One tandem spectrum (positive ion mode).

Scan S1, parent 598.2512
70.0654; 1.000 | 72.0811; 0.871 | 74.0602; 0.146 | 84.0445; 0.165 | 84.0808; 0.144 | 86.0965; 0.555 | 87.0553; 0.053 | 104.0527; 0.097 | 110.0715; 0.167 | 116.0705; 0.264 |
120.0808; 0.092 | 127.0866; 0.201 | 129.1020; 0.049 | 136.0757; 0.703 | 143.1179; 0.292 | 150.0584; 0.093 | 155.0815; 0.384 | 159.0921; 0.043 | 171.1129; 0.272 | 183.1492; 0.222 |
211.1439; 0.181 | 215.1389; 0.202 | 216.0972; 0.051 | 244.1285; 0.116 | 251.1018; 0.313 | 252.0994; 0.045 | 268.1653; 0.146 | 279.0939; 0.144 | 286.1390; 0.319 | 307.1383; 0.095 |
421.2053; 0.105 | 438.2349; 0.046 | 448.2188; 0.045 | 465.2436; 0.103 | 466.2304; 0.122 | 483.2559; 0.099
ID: Low-mass fragments fit 120.0808 C8H10N+, 116.0705 C5H10NO2+, 87.0553 C3H7N2O+, 86.0965 C5H12N+, 84.0808 C5H10N+, 84.0445 C4H6NO+, 74.0602 C3H8NO+, 72.0811 C4H10N+, 70.0654 C4H8N+. Possible markers: 86.0965 (leucine or isoleucine immonium), 84.0445 (glutamate or glutamine fragment), 70.0654 (proline immonium). RT 123 s.

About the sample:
Organism: Mus musculus
MS platform: Q Exactive
Study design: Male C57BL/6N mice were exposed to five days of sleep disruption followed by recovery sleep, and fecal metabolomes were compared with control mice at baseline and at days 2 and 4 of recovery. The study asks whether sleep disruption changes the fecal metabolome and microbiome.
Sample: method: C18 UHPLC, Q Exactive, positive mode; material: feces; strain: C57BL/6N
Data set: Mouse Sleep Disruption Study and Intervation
